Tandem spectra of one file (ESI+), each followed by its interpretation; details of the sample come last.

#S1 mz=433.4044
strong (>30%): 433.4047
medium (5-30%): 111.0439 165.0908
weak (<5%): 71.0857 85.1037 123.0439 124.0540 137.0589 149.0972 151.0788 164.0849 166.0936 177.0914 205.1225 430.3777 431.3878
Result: Likely 5-Tricosyl-1,3-benzenediol, CCCCCCCCCCCCCCCCCCCCCCCc1cc(O)cc(O)c1 or a close isomer (C29H52O2, [M+H]+). Likely class: Phenols. Retention time: 666 s.
Ranked candidates for C29H52O2 [M+H]+: 5-Tricosyl-1,3-benzenediol, CCCCCCCCCCCCCCCCCCCCCCCc1cc(O)cc(O)c1: 72% | something else: 28%
Fragment ions: 433.4047 C29H53O2+ (precursor) | 165.0908 C10H13O2+ | 149.0972 C10H13O+ | 123.0439 C7H7O2+ | 111.0439 C6H7O2+ | 71.0857 C5H11+

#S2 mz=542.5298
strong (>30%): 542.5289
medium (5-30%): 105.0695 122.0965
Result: The ion is C37H68NO+. Likely class: Fatty Acyls. Retention time: 666 s.
Fragment ions: 542.5289 C37H68NO+ (precursor) | 122.0965 C8H12N+ | 105.0695 C8H9+

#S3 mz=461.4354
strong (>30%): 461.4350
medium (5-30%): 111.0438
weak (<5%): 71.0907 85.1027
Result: Ion formula probably C31H57O2+. Retention time: 699 s.
Fragment ions: 461.4350 C31H57O2+ (precursor) | 111.0438 C6H7O2+

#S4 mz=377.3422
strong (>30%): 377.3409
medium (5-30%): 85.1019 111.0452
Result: The ion is C25H45O2+. A better scan would help confirm this. Retention time: 606 s.

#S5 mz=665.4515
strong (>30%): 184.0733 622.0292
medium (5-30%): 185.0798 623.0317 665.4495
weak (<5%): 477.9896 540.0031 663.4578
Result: Tentatively CCCCCCCCCCCCCCCC(=O)OCC(COP(=O)([O-])OCC[N+](C)(C)C)OC(=O)CCCCCCCC(N)=O or a related isomer (C33H65N2O9P, [M+H]+). A better scan would help confirm this. Retention time: 466 s.
Ranked candidates for C33H65N2O9P [M+H]+: CCCCCCCCCCCCCCCC(=O)OCC(COP(=O)([O-])OCC[N+](C)(C)C)OC(=O)CCCCCCCC(N)=O: 35% | something else: 65%
Fragment ions: 665.4495 C33H66N2O9P+ (precursor) | 184.0733 C5H15NO4P+

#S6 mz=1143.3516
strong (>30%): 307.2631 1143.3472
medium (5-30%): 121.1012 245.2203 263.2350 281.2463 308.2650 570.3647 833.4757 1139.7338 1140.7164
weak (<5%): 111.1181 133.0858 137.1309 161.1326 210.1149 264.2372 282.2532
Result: Low-mass fragments fit 161.1326 C12H17+, 133.0858 C6H13O3+, 121.1012 C9H13+. Retention time: 764 s.

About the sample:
Source given for the study: food metagenome
MS platform: maXis
Extract: ethanol
Material: food and beverage
Method: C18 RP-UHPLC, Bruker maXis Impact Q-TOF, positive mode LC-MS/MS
Data set: Global Foodomics dataset 3500
MassIVE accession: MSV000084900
